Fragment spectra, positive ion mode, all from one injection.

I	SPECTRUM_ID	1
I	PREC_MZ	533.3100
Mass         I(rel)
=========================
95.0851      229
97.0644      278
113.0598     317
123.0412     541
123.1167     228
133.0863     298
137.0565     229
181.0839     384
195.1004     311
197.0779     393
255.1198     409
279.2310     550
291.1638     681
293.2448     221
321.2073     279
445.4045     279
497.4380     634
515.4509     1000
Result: Tentative composition C30H45O8+. This scan alone may not settle the call. tR 585 s.

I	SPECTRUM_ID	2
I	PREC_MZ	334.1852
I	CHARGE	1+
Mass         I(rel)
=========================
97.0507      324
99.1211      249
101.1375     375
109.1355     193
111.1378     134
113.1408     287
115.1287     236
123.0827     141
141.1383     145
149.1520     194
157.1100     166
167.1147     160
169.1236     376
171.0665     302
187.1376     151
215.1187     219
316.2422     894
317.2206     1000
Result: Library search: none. No formula scored well. Low-mass fragments fit 141.1383 C8H17N2+, 97.0507 C3H5N4+. tR 581 s.

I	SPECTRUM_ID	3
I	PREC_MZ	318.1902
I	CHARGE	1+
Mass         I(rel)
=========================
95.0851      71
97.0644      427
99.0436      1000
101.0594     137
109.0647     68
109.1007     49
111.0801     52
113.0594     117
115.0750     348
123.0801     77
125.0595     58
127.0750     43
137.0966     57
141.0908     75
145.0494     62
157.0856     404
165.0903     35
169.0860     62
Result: Ion C15H28NO6+, likely [M+NH4]+ of C15H24O6; structure open. (p = 0.88). tR 600 s.
Peak assignments: 95.0851: C7H11+; 97.0644: C6H9O+; 99.0436: C5H7O2+; 101.0594: C5H9O2+; 109.0647: C7H9O+; 109.1007: C8H13+; 111.0801: C7H11O+; 113.0594: C6H9O2+; 115.0750: C6H11O2+; 123.0801: C8H11O+; 125.0595: C7H9O2+; 127.0750: C7H11O2+; 137.0966: C9H13O+; 141.0908: C8H13O2+; 145.0494: C6H9O4+; 157.0856: C8H13O3+; 169.0860: C9H13O3+
Structure candidates for C15H24O6 [M+NH4]+, most likely first: CC=COC1C(C2COC(C)(C)O2)OC2OC(C)(C)OC21 (11%); not listed (89%)

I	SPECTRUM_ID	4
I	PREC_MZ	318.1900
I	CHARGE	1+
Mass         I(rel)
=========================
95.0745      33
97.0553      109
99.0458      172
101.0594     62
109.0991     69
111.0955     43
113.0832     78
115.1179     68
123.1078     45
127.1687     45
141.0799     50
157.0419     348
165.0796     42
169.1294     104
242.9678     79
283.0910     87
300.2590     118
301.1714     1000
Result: Tentative composition C15H28NO6+. This scan alone may not settle the call. Some main peaks are unassigned, so the spectrum may be mixed. tR 624 s.

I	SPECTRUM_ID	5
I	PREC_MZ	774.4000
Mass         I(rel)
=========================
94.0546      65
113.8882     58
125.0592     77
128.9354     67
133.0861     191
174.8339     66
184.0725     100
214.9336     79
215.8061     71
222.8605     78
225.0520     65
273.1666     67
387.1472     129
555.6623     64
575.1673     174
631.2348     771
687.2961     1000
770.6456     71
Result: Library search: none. No formula scored well. Low-mass fragments fit 133.0861 C6H13O3+, 125.0592 C7H9O2+. tR 606 s.

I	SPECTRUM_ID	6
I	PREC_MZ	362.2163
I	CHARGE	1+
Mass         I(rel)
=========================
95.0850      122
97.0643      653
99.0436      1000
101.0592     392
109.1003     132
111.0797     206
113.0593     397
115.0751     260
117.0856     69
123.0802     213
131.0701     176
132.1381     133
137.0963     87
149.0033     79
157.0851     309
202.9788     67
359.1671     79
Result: Ion C17H32NO7+, likely [M+NH4]+ of C17H28O7; structure open. (p = 0.80). tR 611 s.
Peak assignments: 95.0850: C7H11+; 97.0643: C6H9O+; 99.0436: C5H7O2+; 101.0592: C5H9O2+; 109.1003: C8H13+; 111.0797: C7H11O+; 113.0593: C6H9O2+; 115.0751: C6H11O2+; 123.0802: C8H11O+; 131.0701: C6H11O3+; 137.0963: C9H13O+; 157.0851: C8H13O3+

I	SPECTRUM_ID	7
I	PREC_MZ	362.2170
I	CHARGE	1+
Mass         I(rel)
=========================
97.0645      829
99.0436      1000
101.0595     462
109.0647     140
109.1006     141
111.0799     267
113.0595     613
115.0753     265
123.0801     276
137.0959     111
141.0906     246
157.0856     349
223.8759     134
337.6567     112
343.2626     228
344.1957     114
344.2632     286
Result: Ion C17H32NO7+, likely [M+NH4]+ of C17H28O7; structure open. (p = 0.78). tR 580 s.
Peak assignments: 97.0645: C6H9O+; 99.0436: C5H7O2+; 101.0595: C5H9O2+; 109.0647: C7H9O+; 109.1006: C8H13+; 111.0799: C7H11O+; 113.0595: C6H9O2+; 115.0753: C6H11O2+; 123.0801: C8H11O+; 137.0959: C9H13O+; 141.0906: C8H13O2+; 157.0856: C8H13O3+

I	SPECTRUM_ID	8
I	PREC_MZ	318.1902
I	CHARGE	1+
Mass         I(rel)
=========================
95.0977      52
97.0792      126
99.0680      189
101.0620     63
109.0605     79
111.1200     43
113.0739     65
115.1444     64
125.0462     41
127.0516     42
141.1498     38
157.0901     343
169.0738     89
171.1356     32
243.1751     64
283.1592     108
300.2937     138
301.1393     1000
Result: Ion formula C15H28NO6+; adduct and structure open. This scan alone may not settle the call. Some main peaks are unassigned, so the spectrum may be mixed. tR 601 s.

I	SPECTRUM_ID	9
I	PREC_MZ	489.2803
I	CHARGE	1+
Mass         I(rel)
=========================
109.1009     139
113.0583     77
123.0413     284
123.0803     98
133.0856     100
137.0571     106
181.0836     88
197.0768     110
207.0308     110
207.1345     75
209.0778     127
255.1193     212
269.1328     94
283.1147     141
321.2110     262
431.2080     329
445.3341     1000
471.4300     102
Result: Tentative composition C26H42NaO7+. This scan alone may not settle the call. tR 587 s.

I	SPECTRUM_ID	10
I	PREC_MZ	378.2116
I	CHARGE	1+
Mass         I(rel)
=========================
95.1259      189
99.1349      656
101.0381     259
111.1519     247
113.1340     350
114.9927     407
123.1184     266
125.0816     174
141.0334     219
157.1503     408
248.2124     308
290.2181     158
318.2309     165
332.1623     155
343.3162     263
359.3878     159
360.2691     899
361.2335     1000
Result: Tentative composition C17H32NO8+. This scan alone may not settle the call. tR 590 s.

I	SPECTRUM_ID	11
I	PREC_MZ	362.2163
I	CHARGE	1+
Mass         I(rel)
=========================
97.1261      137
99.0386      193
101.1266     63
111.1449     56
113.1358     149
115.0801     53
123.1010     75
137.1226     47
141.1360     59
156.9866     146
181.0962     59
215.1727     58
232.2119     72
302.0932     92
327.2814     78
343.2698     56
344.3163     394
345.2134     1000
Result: Ion formula C17H32NO7+; adduct and structure open. This scan alone may not settle the call. tR 612 s.

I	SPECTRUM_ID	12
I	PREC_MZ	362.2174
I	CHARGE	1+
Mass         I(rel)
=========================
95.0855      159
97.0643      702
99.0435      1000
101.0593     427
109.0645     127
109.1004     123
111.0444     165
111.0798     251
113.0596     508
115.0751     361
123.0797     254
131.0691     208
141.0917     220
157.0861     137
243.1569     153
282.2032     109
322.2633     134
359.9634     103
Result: Ion C17H32NO7+, likely [M+NH4]+ of C17H28O7; structure open. (p = 0.79). tR 591 s.
Peak assignments: 95.0855: C7H11+; 97.0643: C6H9O+; 99.0435: C5H7O2+; 101.0593: C5H9O2+; 109.0645: C7H9O+; 109.1004: C8H13+; 111.0444: C6H7O2+; 111.0798: C7H11O+; 113.0596: C6H9O2+; 115.0751: C6H11O2+; 123.0797: C8H11O+; 131.0691: C6H11O3+; 141.0917: C8H13O2+; 157.0861: C8H13O3+

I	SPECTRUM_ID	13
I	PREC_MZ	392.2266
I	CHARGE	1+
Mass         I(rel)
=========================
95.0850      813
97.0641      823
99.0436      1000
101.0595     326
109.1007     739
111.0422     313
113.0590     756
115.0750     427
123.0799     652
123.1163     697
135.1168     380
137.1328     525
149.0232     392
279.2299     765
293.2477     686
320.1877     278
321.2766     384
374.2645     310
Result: Tentative composition C18H34NO8+. This spectrum alone may not be enough to confirm it. (p = 0.59). tR 596 s.
Peak assignments: 95.0850: C7H11+; 97.0641: C6H9O+; 99.0436: C5H7O2+; 101.0595: C5H9O2+; 109.1007: C8H13+; 113.0590: C6H9O2+; 115.0750: C6H11O2+; 123.0799: C8H11O+; 123.1163: C9H15+; 135.1168: C10H15+; 137.1328: C10H17+; 149.0232: C8H5O3+
Structure candidates for C18H30O8 [M+NH4]+, most likely first: C=C(C)C(=O)OCCOCCOCCOCCOCCOC(=O)C(=C)C (26%); not listed (74%)

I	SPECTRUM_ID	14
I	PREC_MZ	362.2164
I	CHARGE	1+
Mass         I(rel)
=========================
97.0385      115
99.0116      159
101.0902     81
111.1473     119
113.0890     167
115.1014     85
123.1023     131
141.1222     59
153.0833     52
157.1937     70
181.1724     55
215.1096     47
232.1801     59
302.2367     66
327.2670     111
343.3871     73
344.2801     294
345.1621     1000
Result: Ion formula C17H32NO7+; adduct and structure open. This scan alone may not settle the call. tR 621 s.

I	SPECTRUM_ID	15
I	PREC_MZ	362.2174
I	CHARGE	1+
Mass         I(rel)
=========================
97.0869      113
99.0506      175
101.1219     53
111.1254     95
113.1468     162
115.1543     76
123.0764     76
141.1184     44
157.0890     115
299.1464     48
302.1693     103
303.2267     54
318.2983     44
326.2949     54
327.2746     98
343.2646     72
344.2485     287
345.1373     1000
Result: Ion formula C17H32NO7+; adduct and structure open. This scan alone may not settle the call. tR 591 s.

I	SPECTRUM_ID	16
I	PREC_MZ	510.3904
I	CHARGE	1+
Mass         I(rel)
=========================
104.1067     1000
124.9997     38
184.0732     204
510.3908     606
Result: Likely the lipid LPC O-18:0 (C26H56NO6P, [M+H]+). (p = 0.75). tR 608 s.
Peak assignments: 104.1067: C5H14NO+; 184.0732: C5H15NO4P+; 510.3908: C26H57NO6P+ (precursor)

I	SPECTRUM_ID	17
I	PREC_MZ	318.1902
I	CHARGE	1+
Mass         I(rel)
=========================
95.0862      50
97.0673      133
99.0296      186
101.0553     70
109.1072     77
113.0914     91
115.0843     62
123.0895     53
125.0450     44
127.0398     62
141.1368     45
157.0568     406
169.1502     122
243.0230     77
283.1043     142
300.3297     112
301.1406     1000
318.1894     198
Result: Ion formula C15H28NO6+; adduct and structure open. This scan alone may not settle the call. Some main peaks are unassigned, so the spectrum may be mixed. tR 617 s.

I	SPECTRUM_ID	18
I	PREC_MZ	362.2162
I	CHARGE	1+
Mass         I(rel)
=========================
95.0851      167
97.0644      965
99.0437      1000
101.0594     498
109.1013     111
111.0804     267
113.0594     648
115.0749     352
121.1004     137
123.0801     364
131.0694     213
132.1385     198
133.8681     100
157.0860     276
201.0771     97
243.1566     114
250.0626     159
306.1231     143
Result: Ion C17H32NO7+, likely [M+NH4]+ of C17H28O7; structure open. (p = 0.80). tR 631 s.
Peak assignments: 95.0851: C7H11+; 97.0644: C6H9O+; 99.0437: C5H7O2+; 101.0594: C5H9O2+; 109.1013: C8H13+; 111.0804: C7H11O+; 113.0594: C6H9O2+; 115.0749: C6H11O2+; 121.1004: C9H13+; 123.0801: C8H11O+; 131.0694: C6H11O3+; 157.0860: C8H13O3+

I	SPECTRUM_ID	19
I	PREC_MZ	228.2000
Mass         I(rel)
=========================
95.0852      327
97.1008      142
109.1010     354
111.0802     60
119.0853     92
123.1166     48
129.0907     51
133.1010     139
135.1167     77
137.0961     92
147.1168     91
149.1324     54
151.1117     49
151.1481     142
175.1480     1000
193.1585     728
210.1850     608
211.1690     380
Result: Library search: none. No formula scored well. tR 626 s.

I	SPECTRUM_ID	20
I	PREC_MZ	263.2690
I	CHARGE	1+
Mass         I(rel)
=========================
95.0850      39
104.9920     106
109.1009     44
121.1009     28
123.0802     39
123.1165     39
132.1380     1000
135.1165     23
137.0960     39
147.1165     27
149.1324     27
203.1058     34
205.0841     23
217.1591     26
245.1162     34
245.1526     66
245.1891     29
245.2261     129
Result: Tentative composition C14H35N2O2+. (p = 0.74). tR 617 s.
Peak assignments: 109.1009: C8H13+; 132.1380: C7H18NO+

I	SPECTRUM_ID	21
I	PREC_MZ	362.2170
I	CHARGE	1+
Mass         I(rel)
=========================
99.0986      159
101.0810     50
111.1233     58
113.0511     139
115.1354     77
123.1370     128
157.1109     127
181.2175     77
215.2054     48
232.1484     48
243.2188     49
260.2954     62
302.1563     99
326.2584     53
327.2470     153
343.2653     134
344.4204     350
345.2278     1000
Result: Ion formula C17H32NO7+; adduct and structure open. This scan alone may not settle the call. tR 581 s.

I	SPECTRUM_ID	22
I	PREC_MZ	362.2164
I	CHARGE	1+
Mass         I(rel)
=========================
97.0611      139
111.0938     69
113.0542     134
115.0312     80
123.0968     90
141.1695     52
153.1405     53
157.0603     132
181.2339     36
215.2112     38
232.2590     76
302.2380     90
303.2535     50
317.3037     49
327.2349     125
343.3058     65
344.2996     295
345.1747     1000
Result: Ion formula C17H32NO7+; adduct and structure open. This scan alone may not settle the call. tR 599 s.

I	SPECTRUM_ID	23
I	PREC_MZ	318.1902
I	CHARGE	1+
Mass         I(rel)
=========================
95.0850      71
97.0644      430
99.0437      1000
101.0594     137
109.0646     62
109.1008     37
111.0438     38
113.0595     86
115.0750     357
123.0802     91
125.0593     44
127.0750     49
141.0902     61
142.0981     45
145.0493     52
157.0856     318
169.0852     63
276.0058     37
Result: Ion C15H28NO6+, likely [M+NH4]+ of C15H24O6; structure open. (p = 0.87). tR 616 s.
Peak assignments: 95.0850: C7H11+; 97.0644: C6H9O+; 99.0437: C5H7O2+; 101.0594: C5H9O2+; 109.0646: C7H9O+; 113.0595: C6H9O2+; 115.0750: C6H11O2+; 123.0802: C8H11O+; 125.0593: C7H9O2+; 127.0750: C7H11O2+; 141.0902: C8H13O2+; 145.0493: C6H9O4+; 157.0856: C8H13O3+; 169.0852: C9H13O3+
Structure candidates for C15H24O6 [M+NH4]+, most likely first: CC=COC1C(C2COC(C)(C)O2)OC2OC(C)(C)OC21 (11%); not listed (89%)

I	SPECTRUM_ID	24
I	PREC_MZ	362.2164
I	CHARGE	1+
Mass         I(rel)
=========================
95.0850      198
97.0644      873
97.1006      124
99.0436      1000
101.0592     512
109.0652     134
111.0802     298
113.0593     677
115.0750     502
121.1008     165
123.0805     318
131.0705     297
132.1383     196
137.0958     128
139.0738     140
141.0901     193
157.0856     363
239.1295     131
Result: Ion C17H32NO7+, likely [M+NH4]+ of C17H28O7; structure open. (p = 0.78). tR 599 s.
Peak assignments: 95.0850: C7H11+; 97.0644: C6H9O+; 97.1006: C7H13+; 99.0436: C5H7O2+; 101.0592: C5H9O2+; 109.0652: C7H9O+; 111.0802: C7H11O+; 113.0593: C6H9O2+; 115.0750: C6H11O2+; 121.1008: C9H13+; 123.0805: C8H11O+; 131.0705: C6H11O3+; 137.0958: C9H13O+; 141.0901: C8H13O2+; 157.0856: C8H13O3+

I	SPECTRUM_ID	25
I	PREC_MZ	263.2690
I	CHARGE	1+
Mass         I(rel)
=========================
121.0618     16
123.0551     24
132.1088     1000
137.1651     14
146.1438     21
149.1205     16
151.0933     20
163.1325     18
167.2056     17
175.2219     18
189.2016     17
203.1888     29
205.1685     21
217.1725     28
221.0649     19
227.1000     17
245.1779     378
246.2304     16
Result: Tentative composition C14H35N2O2+. This scan alone may not settle the call. Some main peaks are unassigned, so the spectrum may be mixed. tR 618 s.

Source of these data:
Source: Homo sapiens
Acquired on: LTQ Velos ETD
Preparation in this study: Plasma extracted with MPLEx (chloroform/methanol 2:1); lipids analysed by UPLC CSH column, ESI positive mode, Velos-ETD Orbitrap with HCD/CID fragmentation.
Method: LC-MS/MS lipidomics, positive mode
Material: blood plasma
Data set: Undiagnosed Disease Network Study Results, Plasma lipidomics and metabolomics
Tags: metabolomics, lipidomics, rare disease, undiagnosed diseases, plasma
